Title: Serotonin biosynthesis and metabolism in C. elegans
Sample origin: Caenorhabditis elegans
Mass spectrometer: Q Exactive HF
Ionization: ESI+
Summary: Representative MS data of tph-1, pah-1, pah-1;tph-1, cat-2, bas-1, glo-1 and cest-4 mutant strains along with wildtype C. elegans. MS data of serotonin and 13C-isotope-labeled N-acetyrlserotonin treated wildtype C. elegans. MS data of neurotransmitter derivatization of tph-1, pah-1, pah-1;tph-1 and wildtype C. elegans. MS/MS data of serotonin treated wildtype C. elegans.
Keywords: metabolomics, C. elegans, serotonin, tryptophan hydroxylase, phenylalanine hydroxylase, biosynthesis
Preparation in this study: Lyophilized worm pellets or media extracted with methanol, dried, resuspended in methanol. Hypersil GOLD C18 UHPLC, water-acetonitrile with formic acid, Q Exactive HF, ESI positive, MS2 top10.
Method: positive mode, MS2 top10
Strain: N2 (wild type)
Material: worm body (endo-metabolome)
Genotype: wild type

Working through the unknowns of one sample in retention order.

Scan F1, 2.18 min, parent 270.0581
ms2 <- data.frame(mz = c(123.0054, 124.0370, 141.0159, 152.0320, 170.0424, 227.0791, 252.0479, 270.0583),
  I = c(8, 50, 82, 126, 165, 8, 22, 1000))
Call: [M+Na]+ of C9H13NO7; best candidate, uncertain: N(2)-Succinylglutamate, O=C(O)CCC(=O)NC(CCC(=O)O)C(=O)O. Likely class: Carboxylic acids and derivatives. (p = 0.68).
Ranked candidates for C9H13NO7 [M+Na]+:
- N(2)-Succinylglutamate, O=C(O)CCC(=O)NC(CCC(=O)O)C(=O)O, p=0.68
- none of these, p=0.32
Peaks:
- m/z 123.0054 C4H4NaO3+
- m/z 124.0370 C4H7NNaO2+
- m/z 141.0159 C4H6NaO4+
- m/z 152.0320 C5H7NNaO3+
- m/z 170.0424 C5H9NNaO4+
- m/z 252.0479 C9H11NNaO6+
- m/z 270.0583 precursor

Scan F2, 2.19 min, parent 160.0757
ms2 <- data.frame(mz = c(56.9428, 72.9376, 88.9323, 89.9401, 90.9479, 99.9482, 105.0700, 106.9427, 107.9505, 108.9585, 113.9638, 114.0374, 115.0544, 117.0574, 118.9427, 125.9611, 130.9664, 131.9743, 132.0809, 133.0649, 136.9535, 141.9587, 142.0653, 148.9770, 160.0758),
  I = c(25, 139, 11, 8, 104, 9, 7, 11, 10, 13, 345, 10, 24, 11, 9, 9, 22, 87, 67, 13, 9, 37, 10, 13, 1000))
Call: Best ion formula, uncertain: C10H10NO+. Possibly formed in the source.

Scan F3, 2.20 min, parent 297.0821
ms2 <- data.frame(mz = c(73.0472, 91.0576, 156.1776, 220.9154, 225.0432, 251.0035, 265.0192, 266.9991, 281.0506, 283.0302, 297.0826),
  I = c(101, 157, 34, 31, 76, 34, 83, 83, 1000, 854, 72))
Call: Reads as iron adduct ion (FeC10H25O4S+). (p = 0.68)

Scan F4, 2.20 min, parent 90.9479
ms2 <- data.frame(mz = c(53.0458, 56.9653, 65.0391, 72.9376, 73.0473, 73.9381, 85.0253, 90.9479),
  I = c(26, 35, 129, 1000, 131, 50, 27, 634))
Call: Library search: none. Formula: undetermined. Losses from the precursor: H2O to 72.9376.

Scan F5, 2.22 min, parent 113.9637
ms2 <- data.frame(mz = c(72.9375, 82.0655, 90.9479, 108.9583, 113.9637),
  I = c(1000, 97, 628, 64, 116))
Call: Reads as iron adduct ion (FeC2H4NO+). (p = 0.97)

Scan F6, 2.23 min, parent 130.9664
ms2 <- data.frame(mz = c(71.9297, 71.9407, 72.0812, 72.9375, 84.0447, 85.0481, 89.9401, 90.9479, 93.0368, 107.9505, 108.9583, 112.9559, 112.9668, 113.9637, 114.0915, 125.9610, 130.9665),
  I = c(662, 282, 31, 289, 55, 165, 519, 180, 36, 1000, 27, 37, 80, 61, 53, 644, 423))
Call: Likely inorganic or metal-containing ion. (p = 0.80)

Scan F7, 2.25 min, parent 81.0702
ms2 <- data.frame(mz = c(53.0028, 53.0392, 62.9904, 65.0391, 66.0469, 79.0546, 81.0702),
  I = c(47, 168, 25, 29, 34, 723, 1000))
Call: Ion formula C6H9+; adduct and structure open.

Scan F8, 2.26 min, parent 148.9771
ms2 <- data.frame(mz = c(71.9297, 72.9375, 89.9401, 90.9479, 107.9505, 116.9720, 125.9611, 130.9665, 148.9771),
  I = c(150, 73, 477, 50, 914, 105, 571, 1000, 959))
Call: Likely inorganic or metal-containing ion. (p = 0.80)

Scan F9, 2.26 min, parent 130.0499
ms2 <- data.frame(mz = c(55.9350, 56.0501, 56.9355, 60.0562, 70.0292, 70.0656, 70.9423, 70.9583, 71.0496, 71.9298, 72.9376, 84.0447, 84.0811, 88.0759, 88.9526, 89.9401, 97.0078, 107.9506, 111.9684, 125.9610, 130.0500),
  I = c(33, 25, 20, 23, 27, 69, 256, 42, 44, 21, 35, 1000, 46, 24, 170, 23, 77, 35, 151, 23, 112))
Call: C5H8NO3+; most likely C5H7NO3 as [M+H]+. No structure assigned. (p = 0.88).
Ranked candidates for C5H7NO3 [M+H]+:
- Pyroglutamic acid, O=C1CCC(C(=O)O)N1, p=0.10
- 4-Oxoproline, O=C1CNC(C(=O)O)C1, p=0.05
- [(2R)-5-oxopyrrolidin-2-yl] formate, O=COC1CCC(=O)N1, p=0.04
- none of these, p=0.81
Peaks:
- m/z 71.0496 C4H7O+
- m/z 84.0447 C4H6NO+
- m/z 130.0500 precursor

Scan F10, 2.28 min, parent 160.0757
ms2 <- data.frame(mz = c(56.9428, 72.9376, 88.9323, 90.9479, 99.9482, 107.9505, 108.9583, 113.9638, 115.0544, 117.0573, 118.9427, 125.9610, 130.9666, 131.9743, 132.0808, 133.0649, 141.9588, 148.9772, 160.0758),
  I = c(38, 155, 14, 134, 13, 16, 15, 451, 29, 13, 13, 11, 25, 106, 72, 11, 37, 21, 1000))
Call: Best ion formula, uncertain: C10H10NO+. Possibly formed in the source.

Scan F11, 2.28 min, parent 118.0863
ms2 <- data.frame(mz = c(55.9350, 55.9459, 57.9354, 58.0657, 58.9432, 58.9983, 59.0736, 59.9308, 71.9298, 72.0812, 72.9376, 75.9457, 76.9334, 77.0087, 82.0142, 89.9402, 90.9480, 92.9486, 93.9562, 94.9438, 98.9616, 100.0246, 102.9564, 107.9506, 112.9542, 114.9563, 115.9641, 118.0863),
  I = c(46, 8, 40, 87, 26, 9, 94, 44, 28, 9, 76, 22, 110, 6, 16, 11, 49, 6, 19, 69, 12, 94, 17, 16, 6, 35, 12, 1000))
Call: Ion formula C5H12NO2+; adduct and structure open.

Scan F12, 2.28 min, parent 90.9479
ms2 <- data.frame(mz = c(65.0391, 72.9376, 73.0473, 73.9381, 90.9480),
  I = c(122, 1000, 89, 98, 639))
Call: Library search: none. Formula: undetermined. Losses from the precursor: H2O to 72.9376.

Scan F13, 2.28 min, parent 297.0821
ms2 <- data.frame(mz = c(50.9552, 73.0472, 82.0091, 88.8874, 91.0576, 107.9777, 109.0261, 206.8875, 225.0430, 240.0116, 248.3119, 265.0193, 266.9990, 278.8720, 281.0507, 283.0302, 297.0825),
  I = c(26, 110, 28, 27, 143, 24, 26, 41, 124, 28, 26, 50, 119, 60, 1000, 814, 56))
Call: Reads as iron adduct ion (FeC10H25O4S+). (p = 0.68)

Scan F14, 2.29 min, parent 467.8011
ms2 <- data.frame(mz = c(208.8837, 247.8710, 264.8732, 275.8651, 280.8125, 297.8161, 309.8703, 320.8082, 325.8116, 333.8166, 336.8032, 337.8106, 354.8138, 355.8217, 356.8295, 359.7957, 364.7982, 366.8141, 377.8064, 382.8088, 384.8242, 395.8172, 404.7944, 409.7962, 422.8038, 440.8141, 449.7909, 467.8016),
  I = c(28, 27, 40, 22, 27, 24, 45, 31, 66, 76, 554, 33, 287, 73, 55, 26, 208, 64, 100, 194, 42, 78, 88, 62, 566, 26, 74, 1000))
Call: Likely inorganic or metal-containing ion. (p = 0.80)

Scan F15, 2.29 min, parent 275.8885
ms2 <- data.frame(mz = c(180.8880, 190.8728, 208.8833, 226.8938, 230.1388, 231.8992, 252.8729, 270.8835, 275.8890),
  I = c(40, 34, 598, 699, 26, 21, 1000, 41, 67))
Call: Likely inorganic or metal-containing ion. (p = 0.80)

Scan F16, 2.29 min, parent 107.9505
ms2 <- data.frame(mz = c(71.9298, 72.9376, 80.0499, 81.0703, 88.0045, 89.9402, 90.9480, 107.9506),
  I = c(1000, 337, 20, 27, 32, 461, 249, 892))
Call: Likely inorganic or metal-containing ion. (p = 0.80)

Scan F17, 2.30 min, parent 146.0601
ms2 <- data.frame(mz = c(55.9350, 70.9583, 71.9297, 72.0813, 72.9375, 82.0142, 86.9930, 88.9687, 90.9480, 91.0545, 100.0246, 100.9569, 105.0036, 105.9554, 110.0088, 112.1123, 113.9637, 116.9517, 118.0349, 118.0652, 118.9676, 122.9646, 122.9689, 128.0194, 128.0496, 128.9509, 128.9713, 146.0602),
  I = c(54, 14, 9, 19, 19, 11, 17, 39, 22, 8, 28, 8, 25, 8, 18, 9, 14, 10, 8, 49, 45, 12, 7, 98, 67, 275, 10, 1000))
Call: Best ion formula, uncertain: C9H8NO+.

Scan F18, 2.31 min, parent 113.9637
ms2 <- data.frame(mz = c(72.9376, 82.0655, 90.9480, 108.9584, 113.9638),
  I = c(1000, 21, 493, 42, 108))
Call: Reads as iron adduct ion (FeC2H4NO+). (p = 0.97)

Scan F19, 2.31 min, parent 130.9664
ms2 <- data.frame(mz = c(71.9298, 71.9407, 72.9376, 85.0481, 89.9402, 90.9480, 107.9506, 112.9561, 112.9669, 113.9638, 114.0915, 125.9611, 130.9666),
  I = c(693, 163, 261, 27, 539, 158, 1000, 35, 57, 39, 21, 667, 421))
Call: Likely inorganic or metal-containing ion. (p = 0.80)
